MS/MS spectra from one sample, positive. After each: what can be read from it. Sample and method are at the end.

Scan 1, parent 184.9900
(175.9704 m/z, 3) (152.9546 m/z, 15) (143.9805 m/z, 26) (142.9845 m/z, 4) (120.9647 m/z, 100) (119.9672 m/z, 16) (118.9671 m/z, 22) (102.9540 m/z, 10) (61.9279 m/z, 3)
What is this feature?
Likely inorganic or metal-containing ion. Observed at 9.8 min.

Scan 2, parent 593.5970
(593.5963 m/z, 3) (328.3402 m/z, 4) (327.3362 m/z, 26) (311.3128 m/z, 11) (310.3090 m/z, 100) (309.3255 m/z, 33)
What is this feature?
[M+H]+ of C38H76N2O2; probably CCCCCCCCCCCCCCCCCC(=O)NCCNC(=O)CCCCCCCCCCCCCCCCC or a near isomer. Class: Fatty Acyls. Observed at 9.9 min.
Peak assignments: 309.3255: C20H41N2+; 310.3090: C20H40NO+; 327.3362: C20H43N2O+; 593.5963: C38H77N2O2+ (precursor)
Structure candidates for C38H76N2O2 [M+H]+, most likely first: CCCCCCCCCCCCCCCCCC(=O)NCCNC(=O)CCCCCCCCCCCCCCCCC, p=75%; something else, p=25%

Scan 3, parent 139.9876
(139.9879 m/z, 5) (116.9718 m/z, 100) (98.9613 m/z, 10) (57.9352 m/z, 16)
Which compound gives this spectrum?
Likely inorganic or metal-containing ion. Observed at 10.0 min.

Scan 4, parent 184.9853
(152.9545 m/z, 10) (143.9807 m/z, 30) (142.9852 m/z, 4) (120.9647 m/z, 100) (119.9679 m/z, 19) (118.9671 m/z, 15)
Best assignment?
Likely inorganic or metal-containing ion. Observed at 10.0 min.

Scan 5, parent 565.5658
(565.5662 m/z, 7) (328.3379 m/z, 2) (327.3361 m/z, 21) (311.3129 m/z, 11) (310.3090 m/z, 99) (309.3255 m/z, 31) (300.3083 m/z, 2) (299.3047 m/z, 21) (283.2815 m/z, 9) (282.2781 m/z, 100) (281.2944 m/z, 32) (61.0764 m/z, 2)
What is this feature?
[M+H]+ of C36H72N2O2; probably N-[2-(hexadecanoylamino)ethyl]octadecanamide, CCCCCCCCCCCCCCCCCC(=O)NCCNC(=O)CCCCCCCCCCCCCCC or a near isomer. Class: Fatty Acyls. Observed at 10.0 min.
Peak assignments: 281.2944: C18H37N2+; 282.2781: C18H36NO+; 299.3047: C18H39N2O+; 309.3255: C20H41N2+; 310.3090: C20H40NO+; 327.3361: C20H43N2O+; 565.5662: C36H73N2O2+ (precursor)
Structure candidates for C36H72N2O2 [M+H]+, most likely first: N-[2-(hexadecanoylamino)ethyl]octadecanamide, CCCCCCCCCCCCCCCCCC(=O)NCCNC(=O)CCCCCCCCCCCCCCC, p=73%; something else, p=27%

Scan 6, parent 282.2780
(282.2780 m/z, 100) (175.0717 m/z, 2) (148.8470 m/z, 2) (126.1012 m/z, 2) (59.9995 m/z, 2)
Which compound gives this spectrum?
Ion formula probably C18H36NO+. Possibly formed in the source. Observed at 10.1 min.

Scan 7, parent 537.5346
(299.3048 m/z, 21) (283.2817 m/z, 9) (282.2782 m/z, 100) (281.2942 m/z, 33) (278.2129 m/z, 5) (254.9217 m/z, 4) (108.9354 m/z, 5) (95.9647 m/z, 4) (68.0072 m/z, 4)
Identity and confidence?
[M+H]+ of C34H68N2O2; a weak lead is N-[2-(hexadecanoylamino)ethyl]hexadecanamide, CCCCCCCCCCCCCCCC(=O)NCCNC(=O)CCCCCCCCCCCCCCC or something close to it. Class: Fatty Acyls. Observed at 10.1 min.
Peak assignments: 281.2942: C18H37N2+; 282.2782: C18H36NO+; 299.3048: C18H39N2O+
Structure candidates for C34H68N2O2 [M+H]+, most likely first: N-[2-(hexadecanoylamino)ethyl]hexadecanamide, CCCCCCCCCCCCCCCC(=O)NCCNC(=O)CCCCCCCCCCCCCCC, p=67%; something else, p=33%

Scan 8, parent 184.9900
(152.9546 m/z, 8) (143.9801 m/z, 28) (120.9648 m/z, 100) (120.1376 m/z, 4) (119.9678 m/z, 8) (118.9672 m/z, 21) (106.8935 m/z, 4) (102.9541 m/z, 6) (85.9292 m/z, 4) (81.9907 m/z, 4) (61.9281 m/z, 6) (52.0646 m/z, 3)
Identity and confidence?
Likely inorganic or metal-containing ion. Observed at 10.2 min.

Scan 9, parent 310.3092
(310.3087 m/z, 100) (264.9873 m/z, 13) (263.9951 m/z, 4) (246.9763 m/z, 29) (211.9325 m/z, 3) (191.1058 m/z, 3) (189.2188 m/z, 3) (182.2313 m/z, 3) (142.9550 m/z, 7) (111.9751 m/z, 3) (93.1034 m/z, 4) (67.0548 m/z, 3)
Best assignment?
Composition C20H40NO+; not identified further. Possibly formed in the source. Observed at 10.2 min.

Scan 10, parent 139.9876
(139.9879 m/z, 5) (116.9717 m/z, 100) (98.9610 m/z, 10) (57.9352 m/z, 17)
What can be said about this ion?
Likely inorganic or metal-containing ion. Observed at 10.3 min.

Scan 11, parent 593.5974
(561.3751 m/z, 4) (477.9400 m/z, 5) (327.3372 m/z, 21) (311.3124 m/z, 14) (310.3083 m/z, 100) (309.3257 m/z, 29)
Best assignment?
Composition C38H77N2O2+; not identified further. A better scan would help confirm this. Observed at 10.4 min.

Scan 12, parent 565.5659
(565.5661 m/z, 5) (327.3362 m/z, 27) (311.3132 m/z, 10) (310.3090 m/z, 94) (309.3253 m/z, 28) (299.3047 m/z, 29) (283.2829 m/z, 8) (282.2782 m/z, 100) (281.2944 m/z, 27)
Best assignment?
[M+H]+ of C36H72N2O2; probably N-[2-(hexadecanoylamino)ethyl]octadecanamide, CCCCCCCCCCCCCCCCCC(=O)NCCNC(=O)CCCCCCCCCCCCCCC or a near isomer. Class: Fatty Acyls. Observed at 10.4 min.
Peak assignments: 281.2944: C18H37N2+; 282.2782: C18H36NO+; 299.3047: C18H39N2O+; 309.3253: C20H41N2+; 310.3090: C20H40NO+; 327.3362: C20H43N2O+; 565.5661: C36H73N2O2+ (precursor)
Structure candidates for C36H72N2O2 [M+H]+, most likely first: N-[2-(hexadecanoylamino)ethyl]octadecanamide, CCCCCCCCCCCCCCCCCC(=O)NCCNC(=O)CCCCCCCCCCCCCCC, p=73%; something else, p=27%

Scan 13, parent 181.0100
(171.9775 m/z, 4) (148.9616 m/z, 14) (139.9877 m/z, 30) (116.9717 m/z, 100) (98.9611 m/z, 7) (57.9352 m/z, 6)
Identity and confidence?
Likely inorganic or metal-containing ion. Observed at 10.6 min.

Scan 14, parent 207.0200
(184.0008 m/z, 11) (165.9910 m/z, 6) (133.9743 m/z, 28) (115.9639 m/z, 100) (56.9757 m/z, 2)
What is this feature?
Likely inorganic or metal-containing ion. A better scan would help confirm this. Observed at 10.6 min.

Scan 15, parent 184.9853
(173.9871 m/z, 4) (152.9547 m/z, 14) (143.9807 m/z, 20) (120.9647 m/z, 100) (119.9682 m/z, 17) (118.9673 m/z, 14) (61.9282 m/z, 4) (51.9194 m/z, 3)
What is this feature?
Likely inorganic or metal-containing ion. Observed at 10.7 min.

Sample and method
Species: Rattus norvegicus
Instrument: Q Exactive
Sample metadata: extract: 50% MeOH; material: cecum; method: C18 reverse phase, positive mode, Q Exactive; setting: site MI
Study: CMI - SEED - Cecum Metabolomics
